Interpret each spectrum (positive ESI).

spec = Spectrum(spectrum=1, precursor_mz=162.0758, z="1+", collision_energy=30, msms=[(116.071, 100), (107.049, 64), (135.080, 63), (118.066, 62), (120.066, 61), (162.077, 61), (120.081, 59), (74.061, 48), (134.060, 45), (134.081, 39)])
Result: Likely formula C6H11NO4 ([M+H]+, ion C6H12NO4+). The spectrum may be mixed. Observed at 771 s.

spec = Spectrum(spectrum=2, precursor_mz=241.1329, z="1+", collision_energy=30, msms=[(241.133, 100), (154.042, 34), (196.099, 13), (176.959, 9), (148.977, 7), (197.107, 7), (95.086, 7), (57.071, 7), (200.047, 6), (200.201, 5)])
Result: Tentative formulas, best first: C15H17N2O+, score 0.86. The first would be C15H16N2O as [M+H]+. If C15H17N2O+: fragments: 197.107 C13H13N2+, 95.086 C7H11+, 57.071 C4H9+. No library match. Observed at 771 s.

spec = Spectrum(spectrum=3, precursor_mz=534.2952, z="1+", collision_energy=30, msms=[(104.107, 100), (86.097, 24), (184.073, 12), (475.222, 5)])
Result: Probably LPC 16:0, C24H50NO7P, as [M+K]+. Observed at 772 s.
Annotated peaks: 86.097 C5H12N+; 104.107 C5H14NO+; 475.222 C21H41KO7P+ loss of C3H9N

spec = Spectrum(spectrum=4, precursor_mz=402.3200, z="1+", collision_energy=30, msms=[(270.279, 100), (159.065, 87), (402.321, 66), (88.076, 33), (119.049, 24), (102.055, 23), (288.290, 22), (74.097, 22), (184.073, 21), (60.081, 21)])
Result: Tentative composition C22H44NO5+. Observed at 772 s.
Annotated peaks: 60.081 C3H10N+; 74.097 C4H12N+; 88.076 C4H10NO+; 102.055 C4H8NO2+; 119.049 C8H7O+; 159.065 C7H11O4+; 184.073 C9H12O4+•; 270.279 C17H36NO+; 288.290 C17H38NO2+; 402.321 C22H44NO5+ precursor

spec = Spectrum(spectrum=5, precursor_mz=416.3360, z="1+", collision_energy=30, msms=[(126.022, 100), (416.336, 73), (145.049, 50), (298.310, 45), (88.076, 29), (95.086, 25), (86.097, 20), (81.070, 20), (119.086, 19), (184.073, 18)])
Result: Composition C23H46NO5+; not identified further. A better scan would help confirm this. Observed at 784 s.
Annotated peaks: 81.070 C6H9+; 86.097 C5H12N+; 88.076 C4H10NO+; 95.086 C7H11+; 119.086 C9H11+; 145.049 C6H9O4+; 184.073 C9H12O4+•; 298.310 C19H40NO+; 416.336 C23H46NO5+ precursor

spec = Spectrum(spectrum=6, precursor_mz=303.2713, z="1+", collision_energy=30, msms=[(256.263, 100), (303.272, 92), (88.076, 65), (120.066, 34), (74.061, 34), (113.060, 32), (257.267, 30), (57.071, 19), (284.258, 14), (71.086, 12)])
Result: [M+H]+ of C17H35NO3; a weak lead is CCCCCCCCCCCCCNC(C(=O)O)C(C)O or something close to it. What was isolated is the M+1 isotope of that ion. Observed at 788 s.

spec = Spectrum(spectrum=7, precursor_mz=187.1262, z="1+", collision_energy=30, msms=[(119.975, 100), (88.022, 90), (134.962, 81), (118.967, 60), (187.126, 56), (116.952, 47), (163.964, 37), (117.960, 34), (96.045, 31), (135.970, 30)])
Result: No formula scored well. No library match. The spectrum may be mixed. Observed at 788 s.

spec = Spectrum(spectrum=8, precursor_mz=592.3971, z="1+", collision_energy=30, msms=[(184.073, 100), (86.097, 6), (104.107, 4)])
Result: Tentative composition C30H59NO8P+. The call may need more than this one scan. Observed at 789 s.
Annotated peaks: 86.097 C5H12N+; 104.107 C5H14NO+; 184.073 C5H15NO4P+

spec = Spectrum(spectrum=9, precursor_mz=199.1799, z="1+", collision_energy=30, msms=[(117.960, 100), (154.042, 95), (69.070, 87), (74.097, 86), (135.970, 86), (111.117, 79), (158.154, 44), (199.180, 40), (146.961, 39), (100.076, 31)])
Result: Tentative composition C11H23N2O+. The call may need more than this one scan. Much of the strong signal is not assigned to this ion. The spectrum may be mixed. Observed at 791 s.

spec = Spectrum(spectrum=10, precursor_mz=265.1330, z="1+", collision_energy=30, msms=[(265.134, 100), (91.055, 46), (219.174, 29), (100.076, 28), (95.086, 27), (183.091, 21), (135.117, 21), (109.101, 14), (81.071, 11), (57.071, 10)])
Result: Low-mass fragments fit 100.076 C5H10NO+, 95.086 C7H11+, 91.055 C7H7+, 81.071 C6H9+. Commonly read as 91.055 (benzyl or tropylium), though other structures fit. No formula scored well. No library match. Observed at 796 s.

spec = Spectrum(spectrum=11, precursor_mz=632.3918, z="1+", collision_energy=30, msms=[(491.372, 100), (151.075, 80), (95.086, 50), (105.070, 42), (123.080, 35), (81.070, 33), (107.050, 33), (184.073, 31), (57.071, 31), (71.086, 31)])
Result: Low-mass fragments fit 123.080 C8H11O+, 107.050 C7H7O+, 105.070 C8H9+, 95.086 C7H11+, 81.070 C6H9+, 71.086 C5H11+. No formula scored well. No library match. Observed at 797 s.

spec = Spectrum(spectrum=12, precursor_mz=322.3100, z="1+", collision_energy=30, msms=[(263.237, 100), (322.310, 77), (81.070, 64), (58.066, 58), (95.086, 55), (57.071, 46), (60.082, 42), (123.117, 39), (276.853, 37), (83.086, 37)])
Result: Tentative composition C21H40NO+. Observed at 799 s.
Annotated peaks: 57.071 C4H9+; 58.066 C3H8N+; 60.082 C3H10N+; 81.070 C6H9+; 83.086 C6H11+; 95.086 C7H11+; 123.117 C9H15+; 263.237 C18H31O+ loss of C3H9N; 322.310 C21H40NO+ precursor

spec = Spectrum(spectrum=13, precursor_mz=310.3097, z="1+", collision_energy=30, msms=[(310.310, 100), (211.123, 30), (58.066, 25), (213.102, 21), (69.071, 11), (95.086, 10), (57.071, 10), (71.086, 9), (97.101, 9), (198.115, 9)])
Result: Composition C20H40NO+; not identified further. Observed at 800 s.
Annotated peaks: 57.071 C4H9+; 58.066 C3H8N+; 69.071 C5H9+; 71.086 C5H11+; 95.086 C7H11+; 97.101 C7H13+; 310.310 C20H40NO+ precursor

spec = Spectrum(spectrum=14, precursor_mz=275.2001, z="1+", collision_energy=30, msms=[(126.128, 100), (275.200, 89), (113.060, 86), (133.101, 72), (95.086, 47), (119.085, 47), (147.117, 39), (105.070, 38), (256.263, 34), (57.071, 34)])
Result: Composition C18H27O2+; not identified further. Observed at 800 s.
Annotated peaks: 57.071 C4H9+; 95.086 C7H11+; 105.070 C8H9+; 113.060 C6H9O2+; 119.085 C9H11+; 133.101 C10H13+; 147.117 C11H15+; 275.200 C18H27O2+ precursor

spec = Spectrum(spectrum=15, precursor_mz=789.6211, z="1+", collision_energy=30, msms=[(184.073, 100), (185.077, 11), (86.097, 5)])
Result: Probably PC 36:1, C44H86NO8P, as [M+H]+. What was isolated is the M+1 isotope of that ion. Observed at 803 s.

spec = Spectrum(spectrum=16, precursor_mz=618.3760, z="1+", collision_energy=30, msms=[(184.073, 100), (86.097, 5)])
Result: Tentative composition C31H57NO9P+. Observed at 805 s.
Annotated peaks: 86.097 C5H12N+; 184.073 C5H15NO4P+

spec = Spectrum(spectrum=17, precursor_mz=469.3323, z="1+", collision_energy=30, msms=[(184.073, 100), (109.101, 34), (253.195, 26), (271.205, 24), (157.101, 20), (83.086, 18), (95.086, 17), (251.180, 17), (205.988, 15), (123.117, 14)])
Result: Low-mass fragments fit 157.101 C12H13+, 123.117 C9H15+, 109.101 C8H13+, 95.086 C7H11+, 83.086 C6H11+. No formula scored well. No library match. Observed at 812 s.

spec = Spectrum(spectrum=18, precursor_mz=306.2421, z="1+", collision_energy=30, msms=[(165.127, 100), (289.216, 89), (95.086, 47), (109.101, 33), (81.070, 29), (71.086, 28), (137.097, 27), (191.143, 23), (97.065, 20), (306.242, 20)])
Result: Tentative composition C19H32NO2+. Observed at 817 s.
Annotated peaks: 71.086 C5H11+; 81.070 C6H9+; 95.086 C7H11+; 97.065 C6H9O+; 109.101 C8H13+; 137.097 C9H13O+; 165.127 C11H17O+; 191.143 C13H19O+; 306.242 C19H32NO2+ precursor

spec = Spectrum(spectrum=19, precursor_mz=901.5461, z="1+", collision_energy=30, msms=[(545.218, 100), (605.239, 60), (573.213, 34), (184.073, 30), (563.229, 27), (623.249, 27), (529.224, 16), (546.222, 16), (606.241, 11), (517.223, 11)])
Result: Likely formula C55H72N4O7 ([M+H]+, ion C55H73N4O7+). Class: Tetrapyrroles and derivatives. Observed at 822 s.
Annotated peaks: 184.073 C9H12O4+•; 545.218 C33H29N4O4+; 563.229 C33H31N4O5+; 573.213 C34H29N4O5+; 605.239 C35H33N4O6+; 623.249 C35H35N4O7+
Structure candidates for C55H72N4O7 [M+H]+, most likely first: C=Cc1c(C)c2cc3nc(c4c5[nH]c(cc6nc(cc1[nH]2)C(C=O)=C6CC)c(C)c5C(=O)C4(O)C(=O)OC)C(CCC(=O)OCC=C(C)CCCC(C)CCCC(C)CCCC(C)C)C3C, p=0.30; none of these, p=0.70

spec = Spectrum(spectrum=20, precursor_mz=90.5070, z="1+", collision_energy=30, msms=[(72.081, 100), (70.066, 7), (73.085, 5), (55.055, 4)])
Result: No formula scored well. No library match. The spectrum may be mixed. Observed at 824 s.

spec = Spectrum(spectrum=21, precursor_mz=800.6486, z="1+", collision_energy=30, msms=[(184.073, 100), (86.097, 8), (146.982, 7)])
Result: Probably PC O-38:2, C46H90NO7P, as [M+H]+. Observed at 824 s.
Annotated peaks: 86.097 C5H12N+; 184.073 C5H15NO4P+

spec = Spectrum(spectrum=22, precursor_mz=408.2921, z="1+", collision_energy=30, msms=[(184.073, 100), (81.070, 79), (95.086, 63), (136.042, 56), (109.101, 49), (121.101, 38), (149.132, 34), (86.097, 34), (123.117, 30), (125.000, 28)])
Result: Low-mass fragments fit 149.132 C11H17+, 123.117 C9H15+, 121.101 C9H13+, 109.101 C8H13+, 95.086 C7H11+, 86.097 C5H12N+, 81.070 C6H9+. No formula scored well. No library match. Observed at 826 s.

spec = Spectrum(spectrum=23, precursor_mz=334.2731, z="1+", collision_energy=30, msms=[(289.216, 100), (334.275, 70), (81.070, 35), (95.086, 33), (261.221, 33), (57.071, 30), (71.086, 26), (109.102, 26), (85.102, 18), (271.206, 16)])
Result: Likely formula C21H32O2 ([M+NH4]+, ion C21H36NO2+). Observed at 826 s.
Annotated peaks: 57.071 C4H9+; 71.086 C5H11+; 81.070 C6H9+; 85.102 C6H13+; 95.086 C7H11+; 109.102 C8H13+; 261.221 C18H29O+ loss of C3H7NO; 271.206 C19H27O+ loss of C2H9NO; 289.216 C19H29O2+ loss of C2H7N; 334.275 C21H36NO2+ precursor

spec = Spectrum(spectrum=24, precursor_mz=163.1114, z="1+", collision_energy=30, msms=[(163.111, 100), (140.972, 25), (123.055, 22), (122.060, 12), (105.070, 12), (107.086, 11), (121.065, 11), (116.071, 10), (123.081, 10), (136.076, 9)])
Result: Tentative composition C11H15O+. The spectrum may be mixed. Observed at 826 s.

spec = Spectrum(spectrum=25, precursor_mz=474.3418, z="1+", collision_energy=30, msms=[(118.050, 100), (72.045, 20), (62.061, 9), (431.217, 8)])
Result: Tentative formulas, best first: C25H48NO7+, score 0.82. If C25H48NO7+: assigned ions: 118.050 C4H8NO3+, 72.045 C3H6NO+, 62.061 C2H8NO+. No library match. Observed at 830 s.

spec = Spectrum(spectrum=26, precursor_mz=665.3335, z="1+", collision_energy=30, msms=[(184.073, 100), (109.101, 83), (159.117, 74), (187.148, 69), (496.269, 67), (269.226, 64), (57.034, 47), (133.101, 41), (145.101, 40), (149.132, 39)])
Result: Low-mass fragments fit 159.117 C12H15+, 149.132 C11H17+, 145.101 C11H13+, 133.101 C10H13+, 109.101 C8H13+. No formula scored well. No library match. Observed at 835 s.

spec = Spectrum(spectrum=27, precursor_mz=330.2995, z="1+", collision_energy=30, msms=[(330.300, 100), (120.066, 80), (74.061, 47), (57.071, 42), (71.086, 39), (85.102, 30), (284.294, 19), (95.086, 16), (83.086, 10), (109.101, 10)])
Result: Likely formula C19H39NO3 ([M+H]+, ion C19H40NO3+). Observed at 836 s.
Annotated peaks: 57.071 C4H9+; 71.086 C5H11+; 74.061 C3H8NO+; 83.086 C6H11+; 85.102 C6H13+; 95.086 C7H11+; 109.101 C8H13+; 120.066 C4H10NO3+; 284.294 C18H38NO+ loss of CH2O2; 330.300 C19H40NO3+ precursor

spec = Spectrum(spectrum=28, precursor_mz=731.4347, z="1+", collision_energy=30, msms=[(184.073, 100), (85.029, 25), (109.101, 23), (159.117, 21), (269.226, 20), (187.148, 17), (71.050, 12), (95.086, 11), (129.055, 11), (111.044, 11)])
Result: Low-mass fragments fit 159.117 C12H15+, 129.055 C6H9O3+, 111.044 C6H7O2+, 109.101 C8H13+, 95.086 C7H11+, 85.029 C4H5O2+, 71.050 C4H7O+. No formula scored well. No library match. Observed at 838 s.

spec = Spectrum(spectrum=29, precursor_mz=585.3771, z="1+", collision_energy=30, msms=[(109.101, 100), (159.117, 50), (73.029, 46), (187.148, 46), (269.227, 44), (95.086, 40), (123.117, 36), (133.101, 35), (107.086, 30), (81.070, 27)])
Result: Tentative composition C35H53O7+. Observed at 839 s.
Annotated peaks: 73.029 C3H5O2+; 81.070 C6H9+; 95.086 C7H11+; 107.086 C8H11+; 109.101 C8H13+; 123.117 C9H15+; 133.101 C10H13+; 159.117 C12H15+; 187.148 C14H19+; 269.227 C20H29+

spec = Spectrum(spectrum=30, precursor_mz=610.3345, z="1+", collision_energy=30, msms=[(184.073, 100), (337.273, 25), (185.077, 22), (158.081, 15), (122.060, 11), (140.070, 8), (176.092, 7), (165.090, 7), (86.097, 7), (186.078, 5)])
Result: Low-mass fragments fit 158.081 C7H12NO3+, 122.060 C7H8NO+, 86.097 C5H12N+. No formula scored well. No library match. Observed at 839 s.

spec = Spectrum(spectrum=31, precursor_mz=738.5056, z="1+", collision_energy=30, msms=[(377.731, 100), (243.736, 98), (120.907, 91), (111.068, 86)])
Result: Tentative composition C39H74NNaO8P+. A better scan would help confirm this. Much of the strong signal is not assigned to this ion. Observed at 842 s.

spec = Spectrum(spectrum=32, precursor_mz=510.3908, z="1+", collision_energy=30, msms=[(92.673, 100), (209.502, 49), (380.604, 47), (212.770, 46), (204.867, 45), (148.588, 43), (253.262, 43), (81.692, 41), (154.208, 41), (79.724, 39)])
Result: Composition C26H57NO6P+; not identified further. A better scan would help confirm this. Much of the strong signal is not assigned to this ion. Observed at 842 s.

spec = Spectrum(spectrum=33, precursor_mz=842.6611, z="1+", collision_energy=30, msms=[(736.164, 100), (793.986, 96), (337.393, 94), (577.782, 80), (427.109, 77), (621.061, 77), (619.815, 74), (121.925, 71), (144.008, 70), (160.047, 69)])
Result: Composition C48H93NO8P+; not identified further. A better scan would help confirm this. Much of the strong signal is not assigned to this ion. Observed at 842 s.

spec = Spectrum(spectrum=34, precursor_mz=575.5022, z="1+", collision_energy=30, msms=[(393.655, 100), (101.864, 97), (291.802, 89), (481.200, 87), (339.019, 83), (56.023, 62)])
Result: Composition C37H67O4+; not identified further. A better scan would help confirm this. Much of the strong signal is not assigned to this ion. Observed at 843 s.

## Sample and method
Sample origin: Mus musculus
MS platform: Thermo Q Exactive Orbitrap
Material: kidney
Method: positive mode
Strain: C57BL/6
Time: day 21 after surgery
Treatment: sham surgery
Dataset: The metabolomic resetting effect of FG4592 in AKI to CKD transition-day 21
